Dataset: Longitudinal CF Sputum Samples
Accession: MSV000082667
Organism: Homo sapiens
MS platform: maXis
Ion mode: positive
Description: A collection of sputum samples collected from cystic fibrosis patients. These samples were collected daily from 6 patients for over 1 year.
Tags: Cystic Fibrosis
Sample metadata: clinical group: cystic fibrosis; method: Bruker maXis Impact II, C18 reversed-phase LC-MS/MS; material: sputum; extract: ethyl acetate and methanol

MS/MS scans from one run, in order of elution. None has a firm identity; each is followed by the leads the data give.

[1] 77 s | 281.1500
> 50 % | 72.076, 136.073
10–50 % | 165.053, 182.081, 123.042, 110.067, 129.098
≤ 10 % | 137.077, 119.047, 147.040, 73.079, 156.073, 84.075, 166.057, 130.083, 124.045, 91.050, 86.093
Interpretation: Composition C14H21N2O4+; not identified further. Much of the strong signal is not assigned to this ion.

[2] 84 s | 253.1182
> 50 % | 120.078
10–50 % | 166.084, 129.099, 86.092
≤ 10 % | 136.076 [C8H10NO+], 121.081, 84.076, 207.112 [C11H15N2O2+ (loss of CH2O2)], 70.059, 103.049 [C3H7N2O2+], 167.088, 131.047, 84.038, 156.072, 149.059 [C9H9O2+], 144.079, 162.090, 195.107, 110.066, 72.075, 130.083, 147.108
Interpretation: Tentatively Ser-phe, NC(CO)C(=O)NC(Cc1ccccc1)C(=O)O or a related isomer (C12H16N2O4, [M+H]+). Confidence 0.66.
Possible structures for C12H16N2O4 [M+H]+ (probability): Ser-phe, NC(CO)C(=O)NC(Cc1ccccc1)C(=O)O, p=66%; not listed, p=34%

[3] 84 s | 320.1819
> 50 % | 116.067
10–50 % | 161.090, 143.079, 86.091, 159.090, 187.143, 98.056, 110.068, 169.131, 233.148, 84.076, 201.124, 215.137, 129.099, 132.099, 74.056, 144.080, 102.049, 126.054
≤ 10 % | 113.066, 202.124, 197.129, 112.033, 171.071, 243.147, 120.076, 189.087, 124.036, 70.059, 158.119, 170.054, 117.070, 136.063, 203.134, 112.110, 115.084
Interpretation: Tentative composition C13H26N3O6+. This scan alone may not settle the call.

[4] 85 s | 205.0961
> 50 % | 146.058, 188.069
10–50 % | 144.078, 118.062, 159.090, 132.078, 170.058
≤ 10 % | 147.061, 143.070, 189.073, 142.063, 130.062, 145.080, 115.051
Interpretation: Losses from the precursor: NH3 to 188.069, H2O + NH3 to 170.058, CH2O2 to 159.090. No formula scored well. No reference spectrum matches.

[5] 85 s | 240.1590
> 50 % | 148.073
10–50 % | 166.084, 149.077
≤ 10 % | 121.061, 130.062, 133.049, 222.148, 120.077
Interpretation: Tentative composition C13H22NO3+. Another ion of the same compound would help confirm this. Much of the strong signal is not assigned to this ion.

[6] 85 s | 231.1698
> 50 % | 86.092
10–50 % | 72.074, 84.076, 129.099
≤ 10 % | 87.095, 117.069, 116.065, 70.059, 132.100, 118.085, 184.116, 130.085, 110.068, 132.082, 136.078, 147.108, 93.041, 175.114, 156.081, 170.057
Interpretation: C11H23N2O3+; most likely C11H22N2O3 as [M+H]+. No structure assigned. Much of the strong signal is not assigned to this ion.

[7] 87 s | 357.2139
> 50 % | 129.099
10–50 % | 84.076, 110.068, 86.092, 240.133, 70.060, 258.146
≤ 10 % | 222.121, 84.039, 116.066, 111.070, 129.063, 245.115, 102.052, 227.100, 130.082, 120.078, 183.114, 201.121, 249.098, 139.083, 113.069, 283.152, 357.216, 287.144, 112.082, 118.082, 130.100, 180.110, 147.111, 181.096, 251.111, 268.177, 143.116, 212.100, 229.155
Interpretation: Tentative composition C16H29N4O5+. This spectrum alone may not be enough to confirm it.

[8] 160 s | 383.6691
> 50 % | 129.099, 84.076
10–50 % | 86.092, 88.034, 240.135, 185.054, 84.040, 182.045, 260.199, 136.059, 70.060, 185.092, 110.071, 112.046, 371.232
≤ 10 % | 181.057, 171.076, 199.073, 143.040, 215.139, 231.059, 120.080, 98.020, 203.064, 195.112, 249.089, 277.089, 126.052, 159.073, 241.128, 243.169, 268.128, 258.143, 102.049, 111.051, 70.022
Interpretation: Fragments with one fitting formula: 171.076 C7H11N2O3+, 110.071 C5H8N3+. No formula scored well. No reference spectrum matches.

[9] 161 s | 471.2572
> 50 % | 215.137, 186.086
10–50 % | 129.064, 70.059, 141.064, 101.068, 216.141
≤ 10 % | 155.079, 229.130 [C9H17N4O3+], 129.100, 187.089, 81.028, 169.135, 211.116, 136.062 [C5H6N5+], 230.129, 127.084, 152.052, 212.103, 283.137, 257.126, 84.075, 86.092, 226.120
Interpretation: Tentative composition C20H35N6O7+. Likely class: Polypeptides. Confidence 0.78.

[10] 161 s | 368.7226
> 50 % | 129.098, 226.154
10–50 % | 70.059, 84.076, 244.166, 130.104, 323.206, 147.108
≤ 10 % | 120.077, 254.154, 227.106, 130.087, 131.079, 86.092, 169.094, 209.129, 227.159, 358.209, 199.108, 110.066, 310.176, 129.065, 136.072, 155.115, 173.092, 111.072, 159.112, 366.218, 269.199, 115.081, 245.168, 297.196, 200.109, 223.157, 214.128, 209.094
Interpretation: Fragments with one fitting formula: 130.087 C6H12NO2+. No formula scored well. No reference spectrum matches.

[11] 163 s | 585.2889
> 50 % | 155.080 [C5H9N5O+•], 127.084
10–50 % | 252.136, 112.047, 136.059, 169.131, 70.061, 323.211 [C21H27N2O+], 156.083, 152.054, 253.136, 216.087 [C9H14NO5+], 431.213 [C18H31N4O8+]
≤ 10 % | 528.271, 351.204, 197.130, 235.093, 81.028, 324.208 [C20H26N3O+], 438.226, 128.086, 126.058, 195.110, 294.178, 284.163 [C18H22NO2+], 585.286 [precursor], 224.131, 235.114, 212.139, 371.206, 413.202, 113.050, 129.102, 116.067, 181.129, 529.258
Interpretation: C25H41N6O10+; most likely C25H40N6O10 as [M+H]+. No structure assigned. Confidence 0.73.
Possible structures for C25H40N6O10 [M+H]+ (probability): CC(C)C(NC(=O)C1CCCN1C(=O)C1CCCN1C(=O)CN)C(=O)NC(CO)C(=O)NC(CCC(=O)O)C(=O)O (in silico), p=18%; not listed, p=82%

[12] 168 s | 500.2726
> 50 % | 129.099, 240.134 [C11H18N3O3+]
10–50 % | 369.178, 243.135 [C11H19N2O4+], 84.076, 197.128 [C10H17N2O2+], 500.273 [precursor], 222.121, 351.165 [C16H23N4O5+], 86.091, 132.099, 286.139 [C12H20N3O5+]
≤ 10 % | 195.112 [C10H15N2O2+], 102.051, 370.178, 187.068, 241.136, 84.040, 139.084, 244.093 [C9H14N3O5+], 205.096, 323.171, 130.101, 136.059, 159.074, 70.060, 110.066, 133.057, 341.181 [C15H25N4O5+], 482.261 [C22H36N5O7+ (loss of H2O)], 189.123 [C8H17N2O3+], 387.187 [C16H27N4O7+], 352.172 [C13H26N3O8+], 454.266, 223.108, 213.123
Interpretation: Composition C22H38N5O8+; not identified further. This scan alone may not settle the call. Confidence 0.96.

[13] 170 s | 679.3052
> 50 % | 110.068, 348.168, 679.304 [precursor]
10–50 % | 332.145, 320.171, 213.085, 349.170, 185.093 [C8H13N2O3+], 70.060
≤ 10 % | 314.134 [C13H20N3O6+], 560.251, 333.148, 111.069, 321.172, 469.207, 235.091, 451.193, 446.259, 166.062, 214.088, 183.115, 561.244, 244.128, 578.254, 231.096, 286.140, 265.126, 136.073, 248.162, 304.179, 219.079, 315.134, 350.149, 216.093, 213.122, 207.110
Interpretation: Tentative composition C29H43N8O11+. Confidence 0.65.
Possible structures for C29H42N8O11 [M+H]+ (probability): CC(C)C(NC(=O)C1CCC(=O)N1)C(=O)NC(Cc1cnc[nH]1)C(=O)N1CCCC1C(=O)NC(CC(=O)O)C(=O)NC(C(=O)O)C(C)O (in silico), p=11%; not listed, p=89%

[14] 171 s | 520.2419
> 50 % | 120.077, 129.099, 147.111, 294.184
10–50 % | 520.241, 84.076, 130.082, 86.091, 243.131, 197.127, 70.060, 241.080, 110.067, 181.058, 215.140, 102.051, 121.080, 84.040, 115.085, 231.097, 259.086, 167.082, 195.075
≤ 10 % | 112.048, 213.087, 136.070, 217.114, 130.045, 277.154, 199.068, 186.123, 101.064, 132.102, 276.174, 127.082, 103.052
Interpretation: Fragments with one fitting formula: 167.082 C8H11N2O2+, 132.102 C6H14NO2+. No formula scored well. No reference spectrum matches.

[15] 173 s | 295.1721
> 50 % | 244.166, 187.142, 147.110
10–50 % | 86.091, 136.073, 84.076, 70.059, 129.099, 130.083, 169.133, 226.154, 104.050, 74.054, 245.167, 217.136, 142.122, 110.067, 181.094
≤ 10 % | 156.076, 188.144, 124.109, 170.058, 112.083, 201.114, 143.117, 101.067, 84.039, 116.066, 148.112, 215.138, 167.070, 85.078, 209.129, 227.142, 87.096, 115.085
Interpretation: Fragments with one fitting formula: 156.076 C6H10N3O2+. No formula scored well. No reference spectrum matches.

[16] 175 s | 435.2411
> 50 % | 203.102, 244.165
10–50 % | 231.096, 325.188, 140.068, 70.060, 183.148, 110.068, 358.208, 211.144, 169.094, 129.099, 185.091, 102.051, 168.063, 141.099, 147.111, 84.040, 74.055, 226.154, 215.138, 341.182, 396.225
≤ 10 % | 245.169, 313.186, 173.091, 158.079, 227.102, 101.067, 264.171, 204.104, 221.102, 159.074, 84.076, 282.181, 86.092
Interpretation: Probably not a sample metabolite as such: magnesium adduct ion, MgC15H38N3O8Na+. Confidence 0.59.
